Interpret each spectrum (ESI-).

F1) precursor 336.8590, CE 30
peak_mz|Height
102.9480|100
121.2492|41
Reads as inorganic or metal-containing ion. This scan alone may not settle the call. RT 11.6 min.

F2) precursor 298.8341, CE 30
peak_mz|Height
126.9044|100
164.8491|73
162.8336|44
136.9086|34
Reads as inorganic or metal-containing ion. RT 11.6 min.

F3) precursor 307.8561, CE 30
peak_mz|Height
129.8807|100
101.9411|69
Reads as inorganic or metal-containing ion. This scan alone may not settle the call. RT 11.6 min.

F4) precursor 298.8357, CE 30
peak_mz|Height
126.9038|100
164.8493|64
Reads as inorganic or metal-containing ion. This scan alone may not settle the call. RT 11.6 min.

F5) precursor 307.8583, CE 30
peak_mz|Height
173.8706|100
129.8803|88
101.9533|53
Reads as inorganic or metal-containing ion. This scan alone may not settle the call. RT 11.7 min.

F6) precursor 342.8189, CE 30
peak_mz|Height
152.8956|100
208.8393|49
Reads as inorganic or metal-containing ion. This scan alone may not settle the call. RT 11.7 min.

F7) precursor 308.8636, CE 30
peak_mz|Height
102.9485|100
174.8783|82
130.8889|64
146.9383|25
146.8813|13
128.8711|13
Reads as inorganic or metal-containing ion. RT 11.7 min.

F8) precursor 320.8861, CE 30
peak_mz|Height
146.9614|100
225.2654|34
Reads as inorganic or metal-containing ion. This scan alone may not settle the call. RT 11.8 min.

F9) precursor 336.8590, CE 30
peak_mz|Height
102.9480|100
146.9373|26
Reads as inorganic or metal-containing ion. RT 11.8 min.

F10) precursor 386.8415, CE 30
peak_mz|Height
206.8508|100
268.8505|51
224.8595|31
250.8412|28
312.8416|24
Reads as inorganic or metal-containing ion. RT 11.8 min.

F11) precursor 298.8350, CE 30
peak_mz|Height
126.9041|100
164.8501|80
Reads as inorganic or metal-containing ion. This scan alone may not settle the call. RT 11.8 min.

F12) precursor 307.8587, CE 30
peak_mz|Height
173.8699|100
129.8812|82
Reads as inorganic or metal-containing ion. This scan alone may not settle the call. RT 11.8 min.

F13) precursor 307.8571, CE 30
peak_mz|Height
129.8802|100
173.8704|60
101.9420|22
Reads as inorganic or metal-containing ion. This scan alone may not settle the call. RT 11.8 min.

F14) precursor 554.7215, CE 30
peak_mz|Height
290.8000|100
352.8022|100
Reads as inorganic or metal-containing ion. RT 11.9 min.

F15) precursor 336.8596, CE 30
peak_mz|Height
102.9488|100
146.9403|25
Reads as inorganic or metal-containing ion. RT 11.9 min.

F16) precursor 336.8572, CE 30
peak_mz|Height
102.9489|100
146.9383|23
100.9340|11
Reads as inorganic or metal-containing ion. RT 12.0 min.

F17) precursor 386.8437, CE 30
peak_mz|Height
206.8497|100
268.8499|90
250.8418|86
Reads as inorganic or metal-containing ion. RT 12.0 min.

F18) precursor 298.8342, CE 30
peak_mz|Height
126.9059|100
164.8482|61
Reads as inorganic or metal-containing ion. This scan alone may not settle the call. RT 12.0 min.

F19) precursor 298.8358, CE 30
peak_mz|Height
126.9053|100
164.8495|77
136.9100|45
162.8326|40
Reads as inorganic or metal-containing ion. RT 12.0 min.

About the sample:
Source: Ipomoea batatas
Mass spectrometer: Shimadzu LCMS-9030
Material: leaves
Extract: 80% methanol
Strain: Blesbok
Method: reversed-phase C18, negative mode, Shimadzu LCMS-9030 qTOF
Sample: chromatography: Reversed phase; Shim pack Velox C18 (100 x 2.1 mm, 2.7 um); sample source: leaves Biological Replication
Dataset: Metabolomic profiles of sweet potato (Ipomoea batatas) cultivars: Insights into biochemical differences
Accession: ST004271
